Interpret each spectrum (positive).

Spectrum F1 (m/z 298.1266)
strong (>30%): 185.0813 [C9H13O4+] 186.0896 [C12H12NO+] 221.0577
medium (5-30%): 107.0597 108.0687 120.0817 [C8H10N+] 130.0648 [C9H8N+] 204.0323 234.1121 [C13H16NO3+ (CH2O2 + H2O lost)] 262.1051 [C14H16NO4+ (2 H2O lost)]
-> Tentative composition C14H20NO6+. This ion alone may not settle the call. tR 0.7 min.

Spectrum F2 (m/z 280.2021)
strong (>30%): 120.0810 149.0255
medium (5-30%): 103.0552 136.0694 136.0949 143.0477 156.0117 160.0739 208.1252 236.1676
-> Ranked ion formulas (unconfirmed): C20H26N+, score 0.18. tR 3.6 min.

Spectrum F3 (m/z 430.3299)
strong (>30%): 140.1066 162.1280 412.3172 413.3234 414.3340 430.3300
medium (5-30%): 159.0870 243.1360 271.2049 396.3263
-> Tentative composition C27H44NO3+. tR 4.6 min.

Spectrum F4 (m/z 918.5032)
strong (>30%): 918.5020
medium (5-30%): 162.1267 [C11H16N+] 900.4943 [C45H74NO17+ (H2O lost)] 916.4962
weak (<5%): 140.1059 [C8H14NO+] 145.0497 [C6H9O4+] 163.0583 [C6H11O5+] 882.4910 [C45H72NO16+ (2 H2O lost)] 901.5029 902.4860
-> Tentative composition C45H76NO18+. tR 4.6 min.

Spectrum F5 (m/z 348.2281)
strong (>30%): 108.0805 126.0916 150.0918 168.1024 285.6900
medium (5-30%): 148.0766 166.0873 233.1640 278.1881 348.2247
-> Ranked ion formulas (unconfirmed): C19H30N3O3+, score 0.35. tR 5.0 min.

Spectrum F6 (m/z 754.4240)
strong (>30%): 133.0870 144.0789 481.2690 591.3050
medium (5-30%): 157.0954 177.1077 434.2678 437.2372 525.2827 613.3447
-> No confident match or formula. tR 5.2 min.

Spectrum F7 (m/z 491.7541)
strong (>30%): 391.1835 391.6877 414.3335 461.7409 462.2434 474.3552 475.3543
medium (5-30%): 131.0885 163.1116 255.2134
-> Mass differences fit CH2O to 461.7409. tR 5.2 min.

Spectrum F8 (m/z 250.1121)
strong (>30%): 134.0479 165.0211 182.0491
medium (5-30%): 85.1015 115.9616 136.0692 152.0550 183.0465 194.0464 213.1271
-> Tentative composition C11H16N5S+. This scan alone may not settle the call. Some main peaks are unassigned, so the spectrum may be mixed. tR 5.8 min.

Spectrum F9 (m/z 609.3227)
strong (>30%): 484.2452
medium (5-30%): 253.1236 [C17H17O2+] 275.1784 289.1543 [C16H21N2O3+] 317.1148 317.1455 [C12H21N4O6+] 343.1670 357.1364 468.2531 485.2484
-> Tentative composition C33H45N4O7+. This scan alone may not settle the call. tR 6.8 min.

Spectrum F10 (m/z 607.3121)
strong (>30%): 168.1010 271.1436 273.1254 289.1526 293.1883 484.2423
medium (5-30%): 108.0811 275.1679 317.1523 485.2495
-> Not annotated. tR 6.9 min.

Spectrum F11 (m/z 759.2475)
strong (>30%): 391.1184
medium (5-30%): 177.0561 [C10H9O3+] 369.1382 370.1444 392.1200 437.1959
weak (<5%): 178.0596 388.1122 393.1265 393.2638
-> The ion is C42H40NaO12+. This scan alone may not settle the call. tR 8.0 min.

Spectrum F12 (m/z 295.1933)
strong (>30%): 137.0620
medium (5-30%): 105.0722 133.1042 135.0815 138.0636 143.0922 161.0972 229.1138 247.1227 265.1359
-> The ion is C17H27O4+. This scan alone may not settle the call. Some main peaks are unassigned, so the spectrum may be mixed. tR 8.5 min.

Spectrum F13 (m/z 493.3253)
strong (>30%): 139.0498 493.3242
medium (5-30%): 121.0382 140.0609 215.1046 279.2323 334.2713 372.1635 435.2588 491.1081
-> No annotation. tR 8.9 min.

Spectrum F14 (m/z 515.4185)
strong (>30%): 160.0755 [C10H10NO+]
medium (5-30%): 133.1090 161.0777 177.1024 [C10H13N2O+] 204.1465 257.1440 497.4055 [C32H53N2O2+ (H2O lost)] 498.4368 513.3463 515.4246 [precursor]
-> Tentative composition C32H55N2O3+. tR 11.7 min.
Chance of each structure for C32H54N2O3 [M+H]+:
20% 22-hydroxy-N-[2-(5-hydroxy-1H-indol-3-yl)ethyl]docosanamide, O=C(CCCCCCCCCCCCCCCCCCCCCO)NCCc1c[nH]c2ccc(O)cc12
6% CCCCCCCCCCCCCCCCCC(O)CCCC(=O)NCCc1c[nH]c2ccc(O)cc12 (in silico)
4% CCCCCCCCCCCCCCCCCCC(O)CCC(=O)NCCc1c[nH]c2ccc(O)cc12 (in silico)
70% not listed

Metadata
Source: Homo sapiens
MS platform: maXis
Study design: MS/MS data were collected from human stool samples in a time course study.
This injection: material: stool; method: maXis instrument, MS/MS
Dataset: Human Stool Study from Human Stool
Keywords: Human, Time Course, Stool
